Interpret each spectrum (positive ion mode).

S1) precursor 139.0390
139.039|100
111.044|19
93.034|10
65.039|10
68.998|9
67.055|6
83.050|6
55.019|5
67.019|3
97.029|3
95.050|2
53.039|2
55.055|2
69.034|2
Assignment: Assigned ions: 111.044 C6H7O2+, 93.034 C6H5O+. Likely formula C7H6O3 ([M+H]+, ion C7H7O3+). Energy setting: 27.5.
Structure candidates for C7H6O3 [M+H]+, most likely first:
3,6-dihydroxycyclohepta-2,4,6-trien-1-one, O=c1cc(O)ccc(O)c1 (0.14)
6-methyl-4-oxopyran-2-carbaldehyde, Cc1cc(=O)cc(C=O)o1 (0.10)
2-ethenyl-3-hydroxypyran-4-one, C=Cc1occc(=O)c1O (0.06)
3-ethenyl-4-hydroxypyran-2-one, C=Cc1c(O)ccoc1=O (0.04)
other (0.66)

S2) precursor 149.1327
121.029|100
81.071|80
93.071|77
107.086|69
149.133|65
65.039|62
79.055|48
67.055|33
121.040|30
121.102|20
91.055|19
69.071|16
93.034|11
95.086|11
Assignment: Ion formula C11H17+; adduct and structure open. Energy setting: 27.5.

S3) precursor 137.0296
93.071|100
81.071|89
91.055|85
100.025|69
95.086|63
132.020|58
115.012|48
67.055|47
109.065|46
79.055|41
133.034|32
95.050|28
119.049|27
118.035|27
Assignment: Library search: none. Formula: undetermined. Fragments with one fitting formula: 91.055 C7H7+. Often a marker: 91.055 (benzyl or tropylium); isomers are possible. Energy setting: 27.5.

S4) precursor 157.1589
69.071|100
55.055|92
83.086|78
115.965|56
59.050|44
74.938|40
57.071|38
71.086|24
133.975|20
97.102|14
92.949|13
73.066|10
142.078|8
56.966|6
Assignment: Ion formula probably C10H21O+. This spectrum alone may not be enough to confirm it. Energy setting: 27.5.

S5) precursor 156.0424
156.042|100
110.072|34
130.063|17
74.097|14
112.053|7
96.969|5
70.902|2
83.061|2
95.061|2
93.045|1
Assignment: Ion formula probably C3H11NO4P+. This spectrum alone may not be enough to confirm it. Energy setting: 27.5.

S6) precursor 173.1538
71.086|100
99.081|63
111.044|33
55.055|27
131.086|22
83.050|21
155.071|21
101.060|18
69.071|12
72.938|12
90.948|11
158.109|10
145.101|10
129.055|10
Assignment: Likely formula C10H20O2 ([M+H]+, ion C10H21O2+). Energy setting: 27.5.

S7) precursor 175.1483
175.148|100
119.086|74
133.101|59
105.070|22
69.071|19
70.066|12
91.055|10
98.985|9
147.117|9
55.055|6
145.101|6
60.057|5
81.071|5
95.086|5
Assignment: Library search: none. Formula: undetermined. Losses from the precursor: C2H4 to 147.117, C3H6 to 133.101, C4H8 to 119.086. Fragments with one fitting formula: 133.101 C10H13+, 119.086 C9H11+, 105.070 C8H9+. Energy setting: 27.5.

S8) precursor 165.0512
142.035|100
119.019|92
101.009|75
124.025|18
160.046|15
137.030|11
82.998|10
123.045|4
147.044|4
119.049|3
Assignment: Likely magnesium adduct ion: MgC6H9N2O2+. Energy setting: 27.5.

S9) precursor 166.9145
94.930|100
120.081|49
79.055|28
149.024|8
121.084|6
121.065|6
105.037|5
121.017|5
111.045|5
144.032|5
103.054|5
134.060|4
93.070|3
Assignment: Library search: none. Formula: undetermined. Energy setting: 27.5.

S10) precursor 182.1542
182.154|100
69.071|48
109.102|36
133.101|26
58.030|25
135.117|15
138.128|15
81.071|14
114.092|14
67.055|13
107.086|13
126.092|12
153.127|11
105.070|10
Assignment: Fragments: 138.128 C9H16N+, 135.117 C10H15+, 133.101 C10H13+, 109.102 C8H13+, 69.071 C5H9+, 58.030 C2H4NO+. Likely formula C11H19NO ([M+H]+, ion C11H20NO+). Energy setting: 27.5.

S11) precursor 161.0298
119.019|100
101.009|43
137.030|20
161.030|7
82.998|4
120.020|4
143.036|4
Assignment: Likely magnesium adduct ion: MgC4H9O5+. Energy setting: 27.5.

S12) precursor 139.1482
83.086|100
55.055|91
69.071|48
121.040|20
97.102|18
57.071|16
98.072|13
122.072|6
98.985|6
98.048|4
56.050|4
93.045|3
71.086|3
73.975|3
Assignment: Ion formula probably C10H19+. This spectrum alone may not be enough to confirm it. Energy setting: 27.5.
Structure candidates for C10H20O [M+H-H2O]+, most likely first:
2,7-dimethyloct-6-en-2-ol, CC(C)=CCCCC(C)(C)O (0.16)
2-Decanone, CCCCCCCCC(C)=O (0.06)
Menthol(-), CC1CCC(C(C)C)C(O)C1 (0.06)
Dihydromyrcenol, C=CC(C)CCCC(C)(C)O (0.03)
other (0.69)

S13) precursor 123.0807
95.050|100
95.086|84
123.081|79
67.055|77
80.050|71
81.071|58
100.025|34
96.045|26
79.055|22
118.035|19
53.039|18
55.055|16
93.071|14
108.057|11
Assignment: Peaks explained: 95.086 C7H11+, 95.050 C6H7O+, 81.071 C6H9+, 67.055 C5H7+. Likely formula C8H10O ([M+H]+, ion C8H11O+). Energy setting: 27.5.

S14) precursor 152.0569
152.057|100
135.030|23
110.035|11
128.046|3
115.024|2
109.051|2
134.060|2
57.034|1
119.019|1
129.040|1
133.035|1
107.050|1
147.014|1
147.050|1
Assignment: Ion formula probably C5H6N5O+. This spectrum alone may not be enough to confirm it. Energy setting: 27.5.

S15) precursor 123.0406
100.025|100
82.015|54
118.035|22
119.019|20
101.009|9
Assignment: Likely magnesium adduct ion: MgC4H7N2O+. Energy setting: 27.5.

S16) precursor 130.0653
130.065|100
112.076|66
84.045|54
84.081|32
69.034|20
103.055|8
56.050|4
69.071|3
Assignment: Ion formula probably C9H8N+. This spectrum alone may not be enough to confirm it. Much of the strong signal is not assigned to this ion. Energy setting: 27.5.

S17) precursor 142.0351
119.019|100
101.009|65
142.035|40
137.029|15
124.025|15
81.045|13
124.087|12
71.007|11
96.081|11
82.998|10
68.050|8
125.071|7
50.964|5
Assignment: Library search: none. Formula: undetermined. Losses from the precursor: H2O to 124.025. Energy setting: 27.5.

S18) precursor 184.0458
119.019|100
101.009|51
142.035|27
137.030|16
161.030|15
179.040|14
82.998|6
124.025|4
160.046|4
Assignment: Likely magnesium adduct ion: MgC6H10NO4+. Energy setting: 27.5.

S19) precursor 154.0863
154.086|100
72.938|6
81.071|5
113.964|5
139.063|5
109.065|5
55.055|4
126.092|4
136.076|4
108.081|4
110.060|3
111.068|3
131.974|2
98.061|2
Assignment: Ion formula C8H12NO2+; adduct and structure open. Energy setting: 27.5.

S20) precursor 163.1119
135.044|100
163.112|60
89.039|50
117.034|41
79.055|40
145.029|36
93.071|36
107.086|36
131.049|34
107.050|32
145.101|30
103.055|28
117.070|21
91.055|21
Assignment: Ion formula C11H15O+; adduct and structure open. Energy setting: 27.5.
Structure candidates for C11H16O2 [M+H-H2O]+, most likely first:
Dihydroactinidiolide, CC1(C)CCCC2(C)OC(=O)C=C12 (0.30)
other (0.70)

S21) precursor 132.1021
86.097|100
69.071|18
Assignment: Assigned ions: 86.097 C5H12N+, 69.071 C5H9+. Tentatively Isoleucine, CCC(C)C(N)C(=O)O or a related isomer (C6H13NO2, [M+H]+). Class: Carboxylic acids and derivatives. Energy setting: 27.5.
Structure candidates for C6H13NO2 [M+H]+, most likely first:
Isoleucine, CCC(C)C(N)C(=O)O (0.53)
Leucine, CC(C)CC(N)C(=O)O (0.09)
Norleucine, CCCCC(N)C(=O)O (0.03)
other (0.35)

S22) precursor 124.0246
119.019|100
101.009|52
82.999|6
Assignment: Likely magnesium adduct ion: MgC4H6NO2+. Energy setting: 27.5.

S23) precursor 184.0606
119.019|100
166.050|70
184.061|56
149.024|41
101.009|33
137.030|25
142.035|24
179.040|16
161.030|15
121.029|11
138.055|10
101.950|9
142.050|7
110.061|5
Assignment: Likely formula C8H9NO4 ([M+H]+, ion C8H10NO4+). Much of the strong signal is not assigned to this ion. Energy setting: 27.5.

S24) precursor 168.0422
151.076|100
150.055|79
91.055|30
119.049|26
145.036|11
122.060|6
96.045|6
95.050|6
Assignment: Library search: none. Formula: undetermined. Fragments with one fitting formula: 96.045 C5H6NO+, 95.050 C6H7O+, 91.055 C7H7+. Often a marker: 91.055 (benzyl or tropylium); isomers are possible. Energy setting: 27.5.

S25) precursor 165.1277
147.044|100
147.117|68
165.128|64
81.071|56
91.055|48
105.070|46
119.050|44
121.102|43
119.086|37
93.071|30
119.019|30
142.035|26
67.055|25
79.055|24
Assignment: Fragment formulas: 147.117 C11H15+, 121.102 C9H13+, 119.086 C9H11+, 105.070 C8H9+, 91.055 C7H7+, 81.071 C6H9+. Ion formula C11H17O+; adduct and structure open. Energy setting: 27.5.
Structure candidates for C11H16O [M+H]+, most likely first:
Jasmone, CCC=CCC1=C(C)CCC1=O (0.16)
other (0.84)

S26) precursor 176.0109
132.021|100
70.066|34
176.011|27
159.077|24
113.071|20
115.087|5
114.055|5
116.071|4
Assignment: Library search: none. Formula: undetermined. Losses from the precursor: CO2 to 132.021. Energy setting: 27.5.

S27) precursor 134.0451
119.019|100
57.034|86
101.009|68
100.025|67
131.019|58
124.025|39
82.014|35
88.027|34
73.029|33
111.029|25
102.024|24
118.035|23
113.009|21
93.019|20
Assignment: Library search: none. Formula: undetermined. Energy setting: 27.5.

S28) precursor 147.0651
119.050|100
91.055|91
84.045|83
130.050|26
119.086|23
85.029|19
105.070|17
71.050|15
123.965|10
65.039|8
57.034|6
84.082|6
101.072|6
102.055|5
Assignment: Ion formula probably C6H11O4+. This spectrum alone may not be enough to confirm it. Much of the strong signal is not assigned to this ion. Energy setting: 27.5.

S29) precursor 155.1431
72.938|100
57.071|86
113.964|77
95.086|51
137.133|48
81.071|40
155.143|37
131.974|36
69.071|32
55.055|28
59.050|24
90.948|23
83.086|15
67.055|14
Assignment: Fragment formulas: 137.133 C10H17+, 95.086 C7H11+, 81.071 C6H9+, 69.071 C5H9+, 57.071 C4H9+, 55.055 C4H7+. Likely formula C10H18O ([M+H]+, ion C10H19O+). Energy setting: 27.5.

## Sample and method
Study organism: Pleuropterus multiflorus
Mass spectrometer: Q Exactive
Dataset: Reference metabolome of Pleuropterus multiflorus, several tissues, redundant spectra removed
